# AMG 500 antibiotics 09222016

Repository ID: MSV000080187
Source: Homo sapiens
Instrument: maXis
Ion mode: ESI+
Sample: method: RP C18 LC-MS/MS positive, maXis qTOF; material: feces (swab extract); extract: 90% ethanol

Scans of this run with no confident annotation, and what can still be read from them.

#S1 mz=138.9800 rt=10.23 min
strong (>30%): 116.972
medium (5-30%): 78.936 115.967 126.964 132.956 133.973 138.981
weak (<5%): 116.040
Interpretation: Likely inorganic or metal-containing ion.

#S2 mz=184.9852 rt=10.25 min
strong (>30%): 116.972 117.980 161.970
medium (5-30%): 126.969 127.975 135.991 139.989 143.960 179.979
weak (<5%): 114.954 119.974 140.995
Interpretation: Likely inorganic or metal-containing ion.

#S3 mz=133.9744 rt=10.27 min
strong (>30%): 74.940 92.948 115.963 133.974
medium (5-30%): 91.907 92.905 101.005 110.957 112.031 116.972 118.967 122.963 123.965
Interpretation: Likely inorganic or metal-containing ion.

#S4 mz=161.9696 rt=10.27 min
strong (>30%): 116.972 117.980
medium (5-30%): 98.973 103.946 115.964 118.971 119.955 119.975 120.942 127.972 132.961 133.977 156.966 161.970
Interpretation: Likely inorganic or metal-containing ion.

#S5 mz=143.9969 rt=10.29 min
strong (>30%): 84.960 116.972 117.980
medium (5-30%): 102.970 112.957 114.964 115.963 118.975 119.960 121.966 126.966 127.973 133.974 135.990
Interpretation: Likely inorganic or metal-containing ion.

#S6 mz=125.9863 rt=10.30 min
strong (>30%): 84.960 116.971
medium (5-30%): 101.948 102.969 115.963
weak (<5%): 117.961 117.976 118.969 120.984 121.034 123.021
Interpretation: Likely inorganic or metal-containing ion.

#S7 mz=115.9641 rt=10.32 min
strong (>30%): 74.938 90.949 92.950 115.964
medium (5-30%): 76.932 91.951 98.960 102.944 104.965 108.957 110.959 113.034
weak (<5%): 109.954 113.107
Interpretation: Likely inorganic or metal-containing ion.

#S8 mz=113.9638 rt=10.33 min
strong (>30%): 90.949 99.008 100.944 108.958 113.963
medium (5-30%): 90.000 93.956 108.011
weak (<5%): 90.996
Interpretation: Likely inorganic or metal-containing ion.

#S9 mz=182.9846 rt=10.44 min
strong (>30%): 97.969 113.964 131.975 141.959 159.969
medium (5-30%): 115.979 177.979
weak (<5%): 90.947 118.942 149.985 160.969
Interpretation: Likely inorganic or metal-containing ion.

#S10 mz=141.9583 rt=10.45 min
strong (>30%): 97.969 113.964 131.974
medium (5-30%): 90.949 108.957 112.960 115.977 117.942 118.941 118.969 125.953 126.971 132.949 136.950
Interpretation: Likely inorganic or metal-containing ion.

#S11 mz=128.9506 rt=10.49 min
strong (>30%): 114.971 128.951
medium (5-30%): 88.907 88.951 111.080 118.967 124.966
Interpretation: Likely inorganic or metal-containing ion.

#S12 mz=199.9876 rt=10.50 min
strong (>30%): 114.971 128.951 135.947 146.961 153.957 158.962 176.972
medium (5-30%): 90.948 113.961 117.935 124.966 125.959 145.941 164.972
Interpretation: Likely inorganic or metal-containing ion.

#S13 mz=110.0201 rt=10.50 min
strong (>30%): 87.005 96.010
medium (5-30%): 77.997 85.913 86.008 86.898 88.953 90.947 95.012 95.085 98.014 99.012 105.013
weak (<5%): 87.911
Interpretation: Probably not a sample metabolite as such: magnesium adduct ion, MgC2H4N3O+. This scan alone may not settle the call.

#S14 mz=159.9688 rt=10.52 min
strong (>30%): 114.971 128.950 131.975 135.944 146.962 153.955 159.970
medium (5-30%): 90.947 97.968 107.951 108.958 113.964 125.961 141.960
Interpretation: Likely inorganic or metal-containing ion.

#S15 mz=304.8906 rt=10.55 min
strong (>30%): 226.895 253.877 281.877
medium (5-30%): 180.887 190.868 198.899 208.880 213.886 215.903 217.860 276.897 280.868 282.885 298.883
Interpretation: Likely inorganic or metal-containing ion.

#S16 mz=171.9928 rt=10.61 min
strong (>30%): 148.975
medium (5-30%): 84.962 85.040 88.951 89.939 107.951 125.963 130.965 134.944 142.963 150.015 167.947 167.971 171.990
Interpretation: Likely inorganic or metal-containing ion.

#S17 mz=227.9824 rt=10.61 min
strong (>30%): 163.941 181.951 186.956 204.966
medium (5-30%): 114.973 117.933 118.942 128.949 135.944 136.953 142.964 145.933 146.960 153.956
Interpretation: Likely inorganic or metal-containing ion.

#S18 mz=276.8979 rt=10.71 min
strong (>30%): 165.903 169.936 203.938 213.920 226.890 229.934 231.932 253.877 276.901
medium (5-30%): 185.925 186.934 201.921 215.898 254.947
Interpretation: Likely inorganic or metal-containing ion. This scan alone may not settle the call.

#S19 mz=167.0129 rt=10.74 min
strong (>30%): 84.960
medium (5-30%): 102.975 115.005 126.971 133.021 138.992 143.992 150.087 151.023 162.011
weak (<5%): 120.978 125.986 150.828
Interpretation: Likely inorganic or metal-containing ion. This scan alone may not settle the call.

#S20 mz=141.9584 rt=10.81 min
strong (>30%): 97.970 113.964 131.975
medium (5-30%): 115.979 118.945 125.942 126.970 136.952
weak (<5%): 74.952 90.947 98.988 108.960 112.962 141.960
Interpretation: Likely inorganic or metal-containing ion.

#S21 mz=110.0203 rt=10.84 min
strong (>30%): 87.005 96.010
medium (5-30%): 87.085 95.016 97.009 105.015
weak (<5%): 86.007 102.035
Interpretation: Probably not a sample metabolite as such: magnesium adduct ion, MgC2H4N3O+. This scan alone may not settle the call.

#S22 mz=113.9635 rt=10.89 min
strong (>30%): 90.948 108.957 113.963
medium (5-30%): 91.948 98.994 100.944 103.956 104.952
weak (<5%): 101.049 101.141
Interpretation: Likely inorganic or metal-containing ion.

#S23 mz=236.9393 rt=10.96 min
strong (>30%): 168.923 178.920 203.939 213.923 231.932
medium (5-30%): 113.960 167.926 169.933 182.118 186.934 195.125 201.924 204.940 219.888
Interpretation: Tentative composition C7H4Cl3N2O+. This ion alone may not settle the call. Some main peaks are unassigned, so the spectrum may be mixed.

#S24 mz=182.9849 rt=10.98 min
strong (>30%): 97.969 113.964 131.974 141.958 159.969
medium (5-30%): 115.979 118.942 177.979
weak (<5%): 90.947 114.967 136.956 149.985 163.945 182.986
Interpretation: Likely inorganic or metal-containing ion.

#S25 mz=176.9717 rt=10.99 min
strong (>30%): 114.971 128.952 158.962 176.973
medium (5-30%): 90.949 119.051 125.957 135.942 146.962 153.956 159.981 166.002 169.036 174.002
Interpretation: Likely inorganic or metal-containing ion.

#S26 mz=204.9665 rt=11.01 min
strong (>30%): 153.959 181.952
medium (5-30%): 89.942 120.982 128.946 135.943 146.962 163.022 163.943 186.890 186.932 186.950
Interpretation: Likely inorganic or metal-containing ion. This scan alone may not settle the call.

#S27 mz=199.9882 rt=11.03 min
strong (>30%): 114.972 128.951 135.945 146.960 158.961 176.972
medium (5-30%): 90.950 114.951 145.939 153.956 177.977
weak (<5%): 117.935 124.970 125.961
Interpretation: Likely inorganic or metal-containing ion.

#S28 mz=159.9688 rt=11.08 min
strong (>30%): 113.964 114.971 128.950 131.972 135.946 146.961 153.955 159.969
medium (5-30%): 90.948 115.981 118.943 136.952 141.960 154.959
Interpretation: Likely inorganic or metal-containing ion.

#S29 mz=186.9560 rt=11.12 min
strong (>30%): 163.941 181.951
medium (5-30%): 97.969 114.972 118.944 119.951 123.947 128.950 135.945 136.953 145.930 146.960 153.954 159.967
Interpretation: Likely inorganic or metal-containing ion.
